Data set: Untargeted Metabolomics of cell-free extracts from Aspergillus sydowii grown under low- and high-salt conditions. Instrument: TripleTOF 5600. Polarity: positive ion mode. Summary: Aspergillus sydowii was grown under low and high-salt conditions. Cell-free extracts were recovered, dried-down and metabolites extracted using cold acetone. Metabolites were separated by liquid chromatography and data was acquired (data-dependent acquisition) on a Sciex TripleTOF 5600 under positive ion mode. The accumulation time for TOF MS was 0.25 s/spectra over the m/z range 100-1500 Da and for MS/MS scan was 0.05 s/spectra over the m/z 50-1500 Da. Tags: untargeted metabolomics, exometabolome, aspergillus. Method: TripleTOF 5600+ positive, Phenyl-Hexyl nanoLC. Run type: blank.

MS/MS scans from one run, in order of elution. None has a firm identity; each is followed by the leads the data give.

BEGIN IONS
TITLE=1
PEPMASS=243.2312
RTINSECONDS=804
57.072 380 C4H9+ loss of C11H22O2
71.087 596 C5H11+ loss of C10H20O2
85.102 331 C6H13+ loss of C9H18O2
103.077 267 C5H11O2+ loss of C10H20
143.959 208
185.188 130
187.148 254
201.186 348 C12H25O2+ loss of C3H6
201.998 170
243.229 999
END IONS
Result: Tentative composition C15H31O2+. Confidence 0.86.
Possible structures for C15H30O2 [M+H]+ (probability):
- Methyl tetradecanoate, CCCCCCCCCCCCCC(=O)OC: 0.25
- none of these: 0.75

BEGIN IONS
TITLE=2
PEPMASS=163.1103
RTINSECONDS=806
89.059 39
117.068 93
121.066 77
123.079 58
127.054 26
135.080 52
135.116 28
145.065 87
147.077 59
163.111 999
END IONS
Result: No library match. No formula scored well. Losses from the precursor: CO to 135.116, C2H4 to 135.080, C2H6O to 117.068.

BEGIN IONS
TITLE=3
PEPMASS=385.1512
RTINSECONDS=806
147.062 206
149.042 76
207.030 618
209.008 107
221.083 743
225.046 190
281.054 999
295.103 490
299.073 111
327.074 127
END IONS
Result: Likely siloxane background ion. Confidence 0.95.

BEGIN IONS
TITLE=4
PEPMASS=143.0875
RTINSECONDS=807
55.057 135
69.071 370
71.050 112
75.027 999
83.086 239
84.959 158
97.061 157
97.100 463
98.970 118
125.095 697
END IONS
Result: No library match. No formula scored well. Small ions: 97.100 C7H13+, 83.086 C6H11+.

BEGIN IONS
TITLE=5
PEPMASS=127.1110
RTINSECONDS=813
57.071 39 C4H9+ loss of C4H6O
69.071 47 C5H9+ loss of C3H6O
71.048 44 C4H7O+ loss of C4H8
81.071 41 C6H9+ loss of C2H6O
85.063 38
98.964 64
109.042 36
109.063 103
109.101 579 C8H13+ loss of H2O
127.112 999 C8H15O+ (precursor)
END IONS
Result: Likely formula C8H14O ([M+H]+, ion C8H15O+). Confidence 0.81.

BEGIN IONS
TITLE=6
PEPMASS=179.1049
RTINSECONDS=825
59.051 24 C3H7O+ loss of C6H9NaO
91.064 16
119.085 53
121.024 62 C5H6NaO2+ loss of C4H10
121.064 28
133.064 20 C7H10NaO+ loss of C2H6O
133.102 20
161.058 36
161.095 130 C9H14NaO+ loss of H2O
179.106 999 C9H16NaO2+ (precursor)
END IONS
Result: Likely formula C9H16O2 ([M+Na]+, ion C9H16NaO2+). Another ion of the same compound would help confirm this. Confidence 0.80.

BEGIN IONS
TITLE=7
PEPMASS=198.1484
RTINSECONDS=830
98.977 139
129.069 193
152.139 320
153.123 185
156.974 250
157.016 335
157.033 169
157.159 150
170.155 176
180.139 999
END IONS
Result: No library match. No formula scored well. Losses from the precursor: H2O to 180.139, CO to 170.155.

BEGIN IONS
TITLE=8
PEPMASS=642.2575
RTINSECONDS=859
173.094 117 C7H13N2O3+
212.115 54
213.058 130
240.108 636
324.137 100
367.146 136
395.138 219
470.167 999
567.220 523 C24H35N6O8S+ loss of C2H5NO2
642.254 200 C26H40N7O10S+ (precursor)
END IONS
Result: Likely formula C26H39N7O10S ([M+H]+, ion C26H40N7O10S+). Class: Carboxylic acids and derivatives. Confidence 0.79.
Possible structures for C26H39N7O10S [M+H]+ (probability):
- COc1cc(C)c(S(=O)(=O)NC(N)=NCCCC(NC(=O)N2CCCC2C(=O)NCC(=O)O)C(=O)NCC(=O)O)c(C)c1C (in silico): 0.16
- none of these: 0.84

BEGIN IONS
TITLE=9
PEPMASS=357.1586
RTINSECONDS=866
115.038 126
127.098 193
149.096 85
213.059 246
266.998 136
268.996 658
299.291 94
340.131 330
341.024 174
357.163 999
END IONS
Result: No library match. No formula scored well. Losses from the precursor: NH3 to 340.131.

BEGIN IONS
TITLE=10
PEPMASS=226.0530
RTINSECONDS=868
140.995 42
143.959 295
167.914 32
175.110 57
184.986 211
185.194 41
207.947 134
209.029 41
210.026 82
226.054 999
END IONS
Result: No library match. No formula scored well. Losses from the precursor: NH3 to 209.029.

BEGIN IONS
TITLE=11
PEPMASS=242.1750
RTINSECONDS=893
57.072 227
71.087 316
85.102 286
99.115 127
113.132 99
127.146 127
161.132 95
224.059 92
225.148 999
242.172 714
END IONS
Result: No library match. Candidate ion formulas, none certain: C13H24NO3+, score 0.90. The first would be C13H23NO3 as [M+H]+. Under C13H24NO3+: fragments: 225.148 C13H21O3+, 161.132 C12H17+, 113.132 C8H17+, 99.115 C7H15+, 85.102 C6H13+, 71.087 C5H11+. Losses from the precursor: NH3 to 225.148.

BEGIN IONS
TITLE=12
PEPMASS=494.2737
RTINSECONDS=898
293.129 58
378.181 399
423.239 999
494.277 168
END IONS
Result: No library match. Candidate ion formulas, none certain: C26H40NO8+, score 0.20.

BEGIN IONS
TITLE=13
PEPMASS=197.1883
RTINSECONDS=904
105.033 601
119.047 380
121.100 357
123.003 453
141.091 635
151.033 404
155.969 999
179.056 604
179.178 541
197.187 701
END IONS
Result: Tentative composition C13H25O+. This spectrum alone may not be enough to confirm it.

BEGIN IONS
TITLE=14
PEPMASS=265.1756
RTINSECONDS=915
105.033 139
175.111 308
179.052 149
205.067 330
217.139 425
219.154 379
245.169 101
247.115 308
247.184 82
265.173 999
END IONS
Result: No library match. No formula scored well. Losses from the precursor: HF to 245.169.

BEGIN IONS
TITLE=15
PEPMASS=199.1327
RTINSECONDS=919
69.071 230 C5H9+ loss of C6H10O3
71.050 45 C4H7O+ loss of C7H12O2
111.117 999 C8H15+ loss of C3H4O3
135.117 27
140.962 27
153.127 24
157.976 61
END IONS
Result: Ion formula C11H19O3+; adduct and structure open. A better scan would help confirm this. Confidence 0.91.

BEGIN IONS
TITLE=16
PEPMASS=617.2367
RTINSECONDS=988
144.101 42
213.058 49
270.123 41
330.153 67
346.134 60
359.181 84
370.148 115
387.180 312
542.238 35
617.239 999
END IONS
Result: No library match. Candidate ion formulas, none certain: C30H37N2O12+, score 0.09.

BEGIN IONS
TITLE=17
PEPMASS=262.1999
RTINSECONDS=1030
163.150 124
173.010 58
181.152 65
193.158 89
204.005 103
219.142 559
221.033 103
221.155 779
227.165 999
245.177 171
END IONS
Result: Tentative composition C13H28NO4+. Some main peaks are unassigned, so the spectrum may be mixed.

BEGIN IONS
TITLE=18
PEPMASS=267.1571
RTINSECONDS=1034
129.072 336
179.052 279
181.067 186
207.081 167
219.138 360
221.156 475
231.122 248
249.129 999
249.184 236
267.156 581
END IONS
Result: Ion formula C13H24NaO4+; adduct and structure open. Another ion of the same compound would help confirm this.

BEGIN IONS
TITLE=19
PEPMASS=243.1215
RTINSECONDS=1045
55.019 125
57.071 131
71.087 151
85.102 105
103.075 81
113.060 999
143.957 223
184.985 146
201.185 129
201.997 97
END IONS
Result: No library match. Candidate ion formulas, none certain: C12H19O5+, score 0.37. Small ions: 85.102 C6H13+, 71.087 C5H11+, 57.071 C4H9+, 55.019 C3H3O+.

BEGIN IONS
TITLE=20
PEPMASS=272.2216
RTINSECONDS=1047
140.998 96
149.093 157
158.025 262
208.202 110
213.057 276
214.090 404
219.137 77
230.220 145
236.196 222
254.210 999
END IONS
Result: Likely formula C15H29NO3 ([M+H]+, ion C15H30NO3+).

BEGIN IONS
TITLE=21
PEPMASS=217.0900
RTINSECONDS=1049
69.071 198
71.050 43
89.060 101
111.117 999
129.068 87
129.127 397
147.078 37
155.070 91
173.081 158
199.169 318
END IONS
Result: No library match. No formula scored well. Small ions: 111.117 C8H15+, 89.060 C4H9O2+, 69.071 C5H9+.

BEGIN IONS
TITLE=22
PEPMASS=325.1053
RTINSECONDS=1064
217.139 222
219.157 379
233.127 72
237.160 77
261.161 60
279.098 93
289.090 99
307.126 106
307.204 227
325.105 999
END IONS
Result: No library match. No formula scored well. Losses from the precursor: CH2O2 to 279.098.

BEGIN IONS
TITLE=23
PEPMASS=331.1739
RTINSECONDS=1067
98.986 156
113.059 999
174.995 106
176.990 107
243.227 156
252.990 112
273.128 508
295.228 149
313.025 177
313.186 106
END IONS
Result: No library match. Candidate ion formulas, none certain: C15H28N2O4P+, score 0.12.

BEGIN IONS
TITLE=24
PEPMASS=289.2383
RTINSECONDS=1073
55.057 134
73.066 999 C4H9O+
89.061 329
145.124 308 C8H17O2+ loss of C8H16O2
171.138 185 C10H19O2+ loss of C6H14O2
247.872 166
248.054 118
271.103 237
271.195 158
271.241 213
END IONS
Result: Tentative composition C16H33O4+. A better scan would help confirm this. Confidence 0.79.

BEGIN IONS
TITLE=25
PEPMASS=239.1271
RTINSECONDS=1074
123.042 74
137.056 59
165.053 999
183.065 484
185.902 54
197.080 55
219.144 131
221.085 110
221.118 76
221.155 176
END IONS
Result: Tentative composition C13H19O4+. Another ion of the same compound would help confirm this.

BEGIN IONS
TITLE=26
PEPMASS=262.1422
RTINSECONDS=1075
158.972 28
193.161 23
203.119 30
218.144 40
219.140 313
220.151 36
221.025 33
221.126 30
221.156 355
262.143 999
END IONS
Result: Tentative composition C15H20NO3+.

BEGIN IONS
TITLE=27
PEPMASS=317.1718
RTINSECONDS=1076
189.126 151
223.055 40
259.068 112
261.119 43
271.103 49
271.274 153
276.024 99
276.062 44
299.163 999 C17H24NaO3+ loss of H2O
317.170 443 C17H26NaO4+ (precursor)
END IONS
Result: Tentative composition C17H26NaO4+. Confidence 0.61.

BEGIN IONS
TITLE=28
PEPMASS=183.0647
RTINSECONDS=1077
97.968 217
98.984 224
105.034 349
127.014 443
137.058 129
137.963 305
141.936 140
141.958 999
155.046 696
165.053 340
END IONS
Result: Tentative composition C9H11O4+. A better scan would help confirm this.

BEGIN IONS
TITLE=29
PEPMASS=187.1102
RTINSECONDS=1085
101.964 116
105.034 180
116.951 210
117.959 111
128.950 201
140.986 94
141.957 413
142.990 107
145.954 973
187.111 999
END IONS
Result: Tentative composition C13H15O+. This spectrum alone may not be enough to confirm it. Some main peaks are unassigned, so the spectrum may be mixed.

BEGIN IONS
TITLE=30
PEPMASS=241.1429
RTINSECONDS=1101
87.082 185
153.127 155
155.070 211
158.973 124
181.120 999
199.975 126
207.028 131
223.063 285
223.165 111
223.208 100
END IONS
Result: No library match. No formula scored well.

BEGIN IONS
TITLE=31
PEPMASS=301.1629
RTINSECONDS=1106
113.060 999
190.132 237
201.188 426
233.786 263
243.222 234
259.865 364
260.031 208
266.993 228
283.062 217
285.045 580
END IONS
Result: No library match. No formula scored well.

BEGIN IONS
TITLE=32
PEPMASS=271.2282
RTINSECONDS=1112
57.072 68
71.086 81 C5H11+
85.101 61 C6H13+ loss of C10H18O3
103.077 61 C5H11O2+ loss of C11H20O
159.131 55
213.220 117 C14H29O+ loss of C2H2O2
229.214 999 C14H29O2+ loss of C2H2O
235.210 130
253.155 74
253.206 103
END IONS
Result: Tentative composition C16H31O3+. A better scan would help confirm this. Confidence 0.57.

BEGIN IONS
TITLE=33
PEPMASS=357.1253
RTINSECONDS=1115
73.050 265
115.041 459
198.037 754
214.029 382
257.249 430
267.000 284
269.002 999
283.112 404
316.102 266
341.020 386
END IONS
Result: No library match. No formula scored well.

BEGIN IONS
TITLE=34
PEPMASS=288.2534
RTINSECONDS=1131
88.077 85 C4H10NO+
106.086 303 C4H12NO2+ loss of C12H22O
111.116 47 C8H15+ loss of C8H19NO3
112.120 58
188.989 22
200.172 50
227.201 244 C14H27O2+ loss of C2H7NO
270.246 56 C16H32NO2+ loss of H2O
271.265 38
288.252 999 C16H34NO3+ (precursor)
END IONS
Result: [M+H]+ of C16H33NO3; a weak lead is Lauryl diethanolamide, CCCCCCCCCCCC(=O)N(CCO)CCO or something close to it. Class: Fatty Acyls. Confidence 0.58.
Possible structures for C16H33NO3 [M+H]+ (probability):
- Lauryl diethanolamide, CCCCCCCCCCCC(=O)N(CCO)CCO: 0.58
- none of these: 0.42
